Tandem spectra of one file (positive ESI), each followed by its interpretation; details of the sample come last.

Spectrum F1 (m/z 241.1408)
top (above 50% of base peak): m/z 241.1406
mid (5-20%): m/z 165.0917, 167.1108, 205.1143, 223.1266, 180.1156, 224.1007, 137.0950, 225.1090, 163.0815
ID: Ion formula probably C11H22NaO4+. A better scan would help confirm this. tR 122 s.

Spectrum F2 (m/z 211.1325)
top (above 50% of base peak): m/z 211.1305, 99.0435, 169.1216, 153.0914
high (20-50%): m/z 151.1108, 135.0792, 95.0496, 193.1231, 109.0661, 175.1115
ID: Mass differences fit 2 H2O to 175.1115, C2H2O to 169.1216, C2H4O2 to 151.1108. Tentative formulas, best first: C12H19O3+, score 0.94. Assuming C12H19O3+: main product ions: 175.1115 C12H15O+, 169.1216 C10H17O2+, 153.0914 C9H13O2+, 151.1108 C10H15O+, 135.0792 C9H11O+, 99.0435 C5H7O2+, 95.0496 C6H7O+. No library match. tR 123 s.

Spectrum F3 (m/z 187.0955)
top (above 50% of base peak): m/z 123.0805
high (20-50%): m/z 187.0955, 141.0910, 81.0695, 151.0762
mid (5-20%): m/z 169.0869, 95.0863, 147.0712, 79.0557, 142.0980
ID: C9H15O4+; most likely C9H14O4 as [M+H]+. No structure assigned. A better scan would help confirm this. (p = 0.85). tR 125 s.
Peak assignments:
- 81.0695: C6H9+
- 95.0863: C7H11+ (C2H4O4 lost)
- 123.0805: C8H11O+ (CH2O2 + H2O lost)
- 141.0910: C8H13O2+ (CH2O2 lost)
- 187.0955: precursor

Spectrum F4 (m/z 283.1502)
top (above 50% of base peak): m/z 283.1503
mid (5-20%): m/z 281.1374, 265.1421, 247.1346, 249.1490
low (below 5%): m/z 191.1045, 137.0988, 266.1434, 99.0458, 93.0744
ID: Ion formula probably C13H24NaO5+. A better scan would help confirm this. tR 127 s.

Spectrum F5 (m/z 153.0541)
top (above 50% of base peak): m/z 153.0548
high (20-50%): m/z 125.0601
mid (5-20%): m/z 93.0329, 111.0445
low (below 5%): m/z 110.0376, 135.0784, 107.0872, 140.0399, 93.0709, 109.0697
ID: C8H9O3+; most likely C8H8O3 as [M+H]+. No structure assigned. A better scan would help confirm this. (p = 0.80). tR 129 s.
Peak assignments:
- 93.0329: C6H5O+ (C2H4O2 lost)
- 111.0445: C6H7O2+ (C2H2O lost)
- 125.0601: C7H9O2+ (CO lost)
- 153.0548: precursor
Chance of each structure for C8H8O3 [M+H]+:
- 2-Methoxy-5-methyl-1,4-benzoquinone, COC1=CC(=O)C(C)=CC1=O 0.17
- 4-methoxy-3-methyl-5-methylidenecyclopent-3-ene-1,2-dione, C=C1C(=O)C(=O)C(C)=C1OC 0.11
- 4-methoxy-5-methylcyclohexa-3,5-diene-1,2-dione, COC1=CC(=O)C(=O)C=C1C 0.11
- 3-Hydroxyphenylacetic acid, O=C(O)Cc1cccc(O)c1 0.07
- none of these 0.54

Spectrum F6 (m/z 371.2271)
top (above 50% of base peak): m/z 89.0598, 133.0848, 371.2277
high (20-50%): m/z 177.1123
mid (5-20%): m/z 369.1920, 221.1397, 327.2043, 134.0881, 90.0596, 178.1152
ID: The ion is C16H35O9+. A better scan would help confirm this. (p = 0.95). tR 132 s.
Peak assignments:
- 89.0598: C4H9O2+
- 133.0848: C6H13O3+
- 177.1123: C8H17O4+
- 371.2277: precursor

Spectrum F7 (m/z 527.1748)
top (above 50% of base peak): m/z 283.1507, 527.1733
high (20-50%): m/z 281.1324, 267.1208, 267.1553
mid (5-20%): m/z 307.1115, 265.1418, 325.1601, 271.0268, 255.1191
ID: Ion formula probably C22H32NaO13+. A better scan would help confirm this. (p = 0.80). tR 134 s.
Peak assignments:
- 255.1191: C11H20NaO5+
- 267.1208: C12H20NaO5+
- 267.1553: C13H24NaO4+
- 271.0268: C5H12NaO11+
- 281.1324: C22H17+
- 283.1507: C13H24NaO5+
- 325.1601: C15H26NaO6+
- 527.1733: precursor

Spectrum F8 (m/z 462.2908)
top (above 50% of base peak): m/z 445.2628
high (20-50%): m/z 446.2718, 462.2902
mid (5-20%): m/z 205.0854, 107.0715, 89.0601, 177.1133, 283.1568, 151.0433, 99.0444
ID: C19H44NO11+; most likely C19H40O11 as [M+NH4]+. No structure assigned. Class: Glycerolipids. A better scan would help confirm this. (p = 0.91). tR 137 s.
Peak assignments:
- 89.0601: C4H9O2+
- 99.0444: C5H7O2+
- 205.0854: C12H13O3+
- 445.2628: C19H41O11+ (NH3 lost)
- 462.2902: precursor

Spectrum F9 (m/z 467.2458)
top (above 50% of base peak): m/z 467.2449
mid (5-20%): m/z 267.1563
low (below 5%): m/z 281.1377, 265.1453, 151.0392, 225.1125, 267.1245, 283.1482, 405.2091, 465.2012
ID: Ion formula probably C19H40NaO11+. Another ion of the same compound would help confirm this. tR 139 s.

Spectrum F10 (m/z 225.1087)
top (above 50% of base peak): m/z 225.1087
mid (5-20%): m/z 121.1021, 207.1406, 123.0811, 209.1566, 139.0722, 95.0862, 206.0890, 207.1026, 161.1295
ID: Ion formula probably C10H18NaO4+. A better scan would help confirm this. tR 139 s.

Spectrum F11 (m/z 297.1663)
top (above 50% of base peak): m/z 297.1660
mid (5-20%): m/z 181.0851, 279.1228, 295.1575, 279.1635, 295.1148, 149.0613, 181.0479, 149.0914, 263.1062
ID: Fragments with one fitting formula: 149.0914 C5H13N2O3+. No formula scored well. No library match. tR 139 s.

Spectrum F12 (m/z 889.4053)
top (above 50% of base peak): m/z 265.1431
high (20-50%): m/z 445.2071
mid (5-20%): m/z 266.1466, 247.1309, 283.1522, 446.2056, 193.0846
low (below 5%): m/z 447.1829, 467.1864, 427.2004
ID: Ion formula probably C42H65O20+. (p = 0.68). tR 140 s.
Peak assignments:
- 193.0846: C11H13O3+
- 265.1431: C15H21O4+
- 283.1522: C15H23O5+
- 445.2071: C21H33O10+

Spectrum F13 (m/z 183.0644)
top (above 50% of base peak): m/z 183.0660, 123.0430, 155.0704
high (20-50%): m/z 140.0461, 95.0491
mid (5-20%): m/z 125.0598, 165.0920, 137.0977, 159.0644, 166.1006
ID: [M+H]+ of C9H10O4; best candidate, uncertain: Syringaldehyde, COc1cc(C=O)cc(OC)c1O. Class: Phenols. A better scan would help confirm this. (p = 0.61). tR 141 s.
Peak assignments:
- 95.0491: C6H7O+ (C3H4O3 lost)
- 123.0430: C7H7O2+ (C2H4O2 lost)
- 125.0598: C7H9O2+ (C2H2O2 lost)
- 140.0461: C7H8O3+•
- 155.0704: C8H11O3+ (CO lost)
- 183.0660: precursor
Chance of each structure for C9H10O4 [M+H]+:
- Syringaldehyde, COc1cc(C=O)cc(OC)c1O 0.61
- none of these 0.39

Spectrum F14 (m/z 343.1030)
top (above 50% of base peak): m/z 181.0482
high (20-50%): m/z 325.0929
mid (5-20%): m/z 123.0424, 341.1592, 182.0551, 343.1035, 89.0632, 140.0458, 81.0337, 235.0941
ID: C15H19O9+; most likely C15H18O9 as [M+H]+. No structure assigned. (p = 0.72). tR 141 s.
Peak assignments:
- 81.0337: C5H5O+
- 181.0482: C9H9O4+
- 343.1035: precursor

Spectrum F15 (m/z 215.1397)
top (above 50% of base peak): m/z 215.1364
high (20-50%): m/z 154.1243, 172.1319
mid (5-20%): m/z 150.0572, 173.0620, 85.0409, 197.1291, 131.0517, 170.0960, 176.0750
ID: Mass differences fit H2O to 197.1291. Fragments with one fitting formula: 170.0960 C12H12N+. No formula scored well. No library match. tR 141 s.

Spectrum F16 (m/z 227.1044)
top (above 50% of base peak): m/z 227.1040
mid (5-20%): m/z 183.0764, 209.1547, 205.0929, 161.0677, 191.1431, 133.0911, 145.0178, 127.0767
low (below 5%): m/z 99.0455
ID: No formula scored well. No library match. tR 144 s.

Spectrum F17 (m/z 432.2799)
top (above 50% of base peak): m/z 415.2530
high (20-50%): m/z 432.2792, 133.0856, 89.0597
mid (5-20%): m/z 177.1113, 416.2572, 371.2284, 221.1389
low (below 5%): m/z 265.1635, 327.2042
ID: Likely Nonaethylene glycol, OCCOCCOCCOCCOCCOCCOCCOCCOCCO (C18H38O10, [M+NH4]+). Class: Organooxygen compounds. (p = 0.87). tR 145 s.
Peak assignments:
- 89.0597: C4H9O2+ from *CCOCCO
- 133.0856: C6H13O3+ from *CCOCCOCCO
- 177.1113: C8H17O4+ from *CCOCCOCCOCCO
- 221.1389: C10H21O5+ from *CCOCCOCCOCCOCCO
- 371.2284: C16H35O9+ from *OCCOCCOCCOCCOCCOCCOCCOCCO
- 415.2530: C18H39O10+ (NH3 lost)
- 432.2792: precursor
Chance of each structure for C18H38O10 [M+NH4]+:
- Nonaethylene glycol, OCCOCCOCCOCCOCCOCCOCCOCCOCCO 0.87
- none of these 0.13

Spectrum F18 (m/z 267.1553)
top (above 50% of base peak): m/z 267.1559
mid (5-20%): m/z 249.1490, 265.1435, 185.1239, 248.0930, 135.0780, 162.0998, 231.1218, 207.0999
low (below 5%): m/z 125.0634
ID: Ion formula probably C13H24NaO4+. A better scan would help confirm this. tR 145 s.

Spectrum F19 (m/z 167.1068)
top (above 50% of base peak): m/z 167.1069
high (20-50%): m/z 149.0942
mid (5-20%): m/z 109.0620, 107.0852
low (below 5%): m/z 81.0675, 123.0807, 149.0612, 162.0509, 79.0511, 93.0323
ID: C10H15O2+; most likely C10H14O2 as [M+H]+. No structure assigned. tR 146 s.

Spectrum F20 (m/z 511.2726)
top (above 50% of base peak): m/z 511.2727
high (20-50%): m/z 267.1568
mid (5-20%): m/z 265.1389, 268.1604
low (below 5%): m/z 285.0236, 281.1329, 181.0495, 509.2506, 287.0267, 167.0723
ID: C21H44NaO12+; most likely C21H44O12 as [M+Na]+. No structure assigned. Another ion of the same compound would help confirm this. (p = 0.75). tR 147 s.
Peak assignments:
- 181.0495: C9H9O4+
- 511.2727: precursor

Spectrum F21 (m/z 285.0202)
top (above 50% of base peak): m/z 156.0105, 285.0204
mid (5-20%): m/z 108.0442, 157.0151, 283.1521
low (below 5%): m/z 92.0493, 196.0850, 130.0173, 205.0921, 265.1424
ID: Likely Sulfachloropyridazine, Nc1ccc(S(=O)(=O)Nc2ccc(Cl)nn2)cc1 (C10H9ClN4O2S, [M+H]+). Class: Benzene and substituted derivatives. (p = 0.89). tR 147 s.
Peak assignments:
- 108.0442: C6H6NO+
- 156.0105: C6H6NO2S+ from *S(=O)(=O)c1ccc(N)cc1
- 285.0204: precursor
Chance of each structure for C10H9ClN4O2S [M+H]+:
- Sulfachloropyridazine, Nc1ccc(S(=O)(=O)Nc2ccc(Cl)nn2)cc1 0.89
- Sulfaclozine, Nc1ccc(S(=O)(=O)Nc2cncc(Cl)n2)cc1 0.04
- none of these 0.07

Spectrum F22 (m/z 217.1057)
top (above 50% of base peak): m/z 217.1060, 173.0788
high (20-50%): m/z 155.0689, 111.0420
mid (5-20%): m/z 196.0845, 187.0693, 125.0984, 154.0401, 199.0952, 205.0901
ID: C9H14N4NaO+; most likely C9H14N4O as [M+Na]+. No structure assigned. (p = 0.86). tR 147 s.
Peak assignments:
- 111.0420: C4H5N3O+•
- 173.0788: C7H10N4Na+ (C2H4O lost)
- 199.0952: C9H12N4Na+ (H2O lost)
- 217.1060: precursor
Chance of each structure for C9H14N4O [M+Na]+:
- Azimexon, CC(C)(N1CC1C#N)N1CC1C(N)=O 0.10
- none of these 0.90

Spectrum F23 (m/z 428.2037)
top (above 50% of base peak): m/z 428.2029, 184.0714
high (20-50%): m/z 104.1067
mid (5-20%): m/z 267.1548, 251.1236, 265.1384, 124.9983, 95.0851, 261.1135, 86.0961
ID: Ion formula probably C17H35NO9P+. A better scan would help confirm this. tR 148 s.

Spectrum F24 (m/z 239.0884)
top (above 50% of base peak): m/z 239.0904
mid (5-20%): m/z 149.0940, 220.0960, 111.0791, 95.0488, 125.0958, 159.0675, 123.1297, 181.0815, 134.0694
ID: Fragments with one fitting formula: 125.0958 C8H13O+, 95.0488 C6H7O+. No formula scored well. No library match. tR 148 s.

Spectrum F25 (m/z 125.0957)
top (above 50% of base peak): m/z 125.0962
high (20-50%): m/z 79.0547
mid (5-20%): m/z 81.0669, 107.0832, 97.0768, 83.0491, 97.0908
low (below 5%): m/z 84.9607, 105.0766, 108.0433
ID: The ion is C8H13O+. tR 149 s.

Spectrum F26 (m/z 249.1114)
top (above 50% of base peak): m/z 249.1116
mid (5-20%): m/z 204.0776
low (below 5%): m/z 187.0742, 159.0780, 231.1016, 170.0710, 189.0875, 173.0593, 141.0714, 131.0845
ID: The ion is C14H17O4+. A better scan would help confirm this. tR 153 s.

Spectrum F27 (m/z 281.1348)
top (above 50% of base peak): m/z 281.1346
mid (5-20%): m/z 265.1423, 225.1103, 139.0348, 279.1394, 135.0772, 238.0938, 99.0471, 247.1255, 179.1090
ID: Mass differences fit C6H10O4 to 135.0772. No formula scored well. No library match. tR 153 s.

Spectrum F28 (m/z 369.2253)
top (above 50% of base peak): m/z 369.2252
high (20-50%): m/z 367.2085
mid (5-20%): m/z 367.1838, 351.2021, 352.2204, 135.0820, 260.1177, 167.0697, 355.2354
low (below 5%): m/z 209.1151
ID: No formula scored well. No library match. tR 154 s.

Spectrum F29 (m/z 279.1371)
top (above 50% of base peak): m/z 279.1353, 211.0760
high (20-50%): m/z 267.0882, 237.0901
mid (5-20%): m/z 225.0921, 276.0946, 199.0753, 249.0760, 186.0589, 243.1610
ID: Mass differences fit HCl to 243.1610, C3H6 to 237.0901. No formula scored well. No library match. tR 154 s.

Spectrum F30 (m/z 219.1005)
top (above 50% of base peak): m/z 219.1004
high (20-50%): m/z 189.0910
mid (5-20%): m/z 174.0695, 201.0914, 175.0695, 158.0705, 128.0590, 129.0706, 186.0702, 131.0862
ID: Ion formula probably C13H15O3+. A better scan would help confirm this. tR 154 s.

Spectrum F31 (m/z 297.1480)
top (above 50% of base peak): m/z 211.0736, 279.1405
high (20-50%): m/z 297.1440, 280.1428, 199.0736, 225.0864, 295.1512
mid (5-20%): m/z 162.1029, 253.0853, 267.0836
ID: The ion is C19H21O3+. A better scan would help confirm this. tR 154 s.

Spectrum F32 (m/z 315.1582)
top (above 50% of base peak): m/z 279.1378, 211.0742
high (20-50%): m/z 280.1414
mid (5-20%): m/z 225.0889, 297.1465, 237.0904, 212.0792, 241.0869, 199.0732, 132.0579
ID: Ion formula probably C19H23O4+. A better scan would help confirm this. (p = 0.89). tR 154 s.
Peak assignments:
- 211.0742: C14H11O2+
- 237.0904: C16H13O2+ (C3H10O2 lost)
- 279.1378: C19H19O2+ (2 H2O lost)

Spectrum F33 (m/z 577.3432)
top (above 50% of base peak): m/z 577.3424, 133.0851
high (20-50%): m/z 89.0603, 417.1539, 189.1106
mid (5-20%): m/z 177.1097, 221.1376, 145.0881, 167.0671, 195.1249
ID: Ion formula probably C25H53O14+. Another ion of the same compound would help confirm this. tR 156 s.

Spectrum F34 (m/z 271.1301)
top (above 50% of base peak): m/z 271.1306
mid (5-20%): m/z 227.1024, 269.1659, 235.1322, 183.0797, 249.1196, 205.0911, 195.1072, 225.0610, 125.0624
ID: Ion formula probably C15H20NaO3+. tR 158 s.
